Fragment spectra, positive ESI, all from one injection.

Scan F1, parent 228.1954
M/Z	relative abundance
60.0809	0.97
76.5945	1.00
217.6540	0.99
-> Ion formula C13H26NO2+; adduct and structure open. This scan alone may not settle the call. The spectrum may be mixed. Retention time: 7.1 min. Collision energy 50.

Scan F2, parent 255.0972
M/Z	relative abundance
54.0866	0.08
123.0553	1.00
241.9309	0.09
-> Ion formula C11H15N2O5+; adduct and structure open. This scan alone may not settle the call. Retention time: 7.2 min. Collision energy 50.
Fragment ions: m/z 123.0553 C6H7N2O+

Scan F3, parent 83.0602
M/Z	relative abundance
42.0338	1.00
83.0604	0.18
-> Ion formula C4H7N2+; adduct and structure open. This scan alone may not settle the call. Retention time: 7.2 min. Collision energy 50.
Fragment ions: m/z 42.0338 C2H4N+ loss of C2H3N | m/z 83.0604 C4H7N2+ precursor

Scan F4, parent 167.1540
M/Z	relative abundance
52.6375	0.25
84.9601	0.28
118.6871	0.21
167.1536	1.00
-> Ion formula C10H19N2+; adduct and structure open. This ion alone may not settle the call. Retention time: 7.2 min. Collision energy 50.

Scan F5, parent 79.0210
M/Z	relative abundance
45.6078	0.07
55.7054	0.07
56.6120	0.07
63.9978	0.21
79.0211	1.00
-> Likely Dimethyl sulfoxide, C[S+](C)[O-] (C2H6OS, [M+H]+). This scan alone may not settle the call. Retention time: 7.2 min. Collision energy 50.
Ranked candidates for C2H6OS [M+H]+: Dimethyl sulfoxide, C[S+](C)[O-] (83%) | 2-Mercaptoethanol, OCCS (3%) | something else (14%)

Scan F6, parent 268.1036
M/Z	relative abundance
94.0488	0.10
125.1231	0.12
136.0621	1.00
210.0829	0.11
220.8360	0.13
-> Tentative composition C10H14N5O4+. Retention time: 7.2 min. Collision energy 50.
Ranked candidates for C10H13N5O4 [M+H]+: 2-(hydroxymethyl)-5-(2-imino-1H-purin-9-yl)oxolane-3,4-diol, N=c1nc2c(c[nH]1)ncn2C1OC(CO)C(O)C1O (24%) | Adenosine, Nc1ncnc2c1ncn2C1OC(CO)C(O)C1O (5%) | 2-(6-aminopurin-9-yl)oxane-3,4,5-triol, Nc1ncnc2c1ncn2C1OCC(O)C(O)C1O (4%) | something else (67%)
Fragment ions: m/z 94.0488 C2H8NO3+ | m/z 136.0621 C5H6N5+

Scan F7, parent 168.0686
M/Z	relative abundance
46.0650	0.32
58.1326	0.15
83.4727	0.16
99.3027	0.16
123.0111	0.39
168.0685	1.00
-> [M+H]+ of C5H13NO3S; best candidate, uncertain: 3-(dimethylamino)propane-1-sulfonic acid, CN(C)CCCS(=O)(=O)O. This scan alone may not settle the call. Retention time: 7.2 min. Collision energy 50.
Ranked candidates for C5H13NO3S [M+H]+: 3-(dimethylamino)propane-1-sulfonic acid, CN(C)CCCS(=O)(=O)O (63%) | something else (37%)
Fragment ions: m/z 46.0650 C2H8N+ | m/z 123.0111 C3H7O3S+ loss of C2H7N | m/z 168.0685 C5H14NO3S+ precursor

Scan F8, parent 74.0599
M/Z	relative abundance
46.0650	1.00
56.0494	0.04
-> [M+H]+ of C3H7NO; best candidate, uncertain: Dimethylformamide, CN(C)C=O. The spectrum may be mixed. Retention time: 7.2 min. Collision energy 50.
Ranked candidates for C3H7NO [M+H]+: Dimethylformamide, CN(C)C=O (53%) | N-Methylacetamide, CNC(C)=O (13%) | Aminoacetone, CC(=O)CN (4%) | Propanamide, CCC(N)=O (3%) | something else (27%)
Fragment ions: m/z 46.0650 C2H8N+ loss of CO | m/z 56.0494 C3H6N+ loss of H2O

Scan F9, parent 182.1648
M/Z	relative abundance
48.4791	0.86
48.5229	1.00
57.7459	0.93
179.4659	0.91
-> Tentative composition C10H20N3+. This scan alone may not settle the call. Some main peaks are unassigned, so the spectrum may be mixed. Retention time: 7.2 min. Collision energy 50.

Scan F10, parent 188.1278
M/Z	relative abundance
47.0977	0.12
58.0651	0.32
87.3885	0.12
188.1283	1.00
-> Ion C9H18NO3+, likely [M+H]+ of C9H17NO3; structure open. This scan alone may not settle the call. Retention time: 7.2 min. Collision energy 50.
Fragment ions: m/z 58.0651 C3H8N+ | m/z 188.1283 C9H18NO3+ precursor

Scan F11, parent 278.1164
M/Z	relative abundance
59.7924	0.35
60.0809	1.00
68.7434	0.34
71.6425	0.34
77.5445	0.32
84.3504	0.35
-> Ion formula C10H20N3O4S+; adduct and structure open. This scan alone may not settle the call. Some main peaks are unassigned, so the spectrum may be mixed. Retention time: 7.2 min. Collision energy 50.

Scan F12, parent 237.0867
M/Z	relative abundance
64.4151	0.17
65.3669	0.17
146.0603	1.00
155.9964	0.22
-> Ion formula C11H13N2O4+; adduct and structure open. This scan alone may not settle the call. Retention time: 7.2 min. Collision energy 50.
Ranked candidates for C11H12N2O4 [M+H]+: Formylkynurenine, NC(CC(=O)c1ccccc1NC=O)C(=O)O (22%) | something else (78%)
Fragment ions: m/z 146.0603 C9H8NO+ loss of C2H5NO3

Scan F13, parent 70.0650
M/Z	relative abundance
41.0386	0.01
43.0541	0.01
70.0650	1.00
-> Ion formula C4H8N+; adduct and structure open. Retention time: 7.2 min. Collision energy 50.
Fragment ions: m/z 41.0386 C3H5+ loss of CH3N | m/z 43.0541 C3H7+ loss of HCN | m/z 70.0650 C4H8N+ precursor

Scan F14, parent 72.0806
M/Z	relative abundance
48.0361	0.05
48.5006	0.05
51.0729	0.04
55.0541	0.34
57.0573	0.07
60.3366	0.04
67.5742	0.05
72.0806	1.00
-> Ion formula C4H10N+; adduct and structure open. Retention time: 7.2 min. Collision energy 50.
Fragment ions: m/z 55.0541 C4H7+ loss of NH3 | m/z 72.0806 C4H10N+ precursor

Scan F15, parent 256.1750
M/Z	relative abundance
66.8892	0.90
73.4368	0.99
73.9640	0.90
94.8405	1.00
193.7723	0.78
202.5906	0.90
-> Tentative composition C10H26NO6+. This ion alone may not settle the call. Some main peaks are unassigned, so the spectrum may be mixed. Retention time: 7.2 min. Collision energy 50.

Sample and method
MS platform: Thermo Orbitrap Exploris 240
Run type: pooled QC
Run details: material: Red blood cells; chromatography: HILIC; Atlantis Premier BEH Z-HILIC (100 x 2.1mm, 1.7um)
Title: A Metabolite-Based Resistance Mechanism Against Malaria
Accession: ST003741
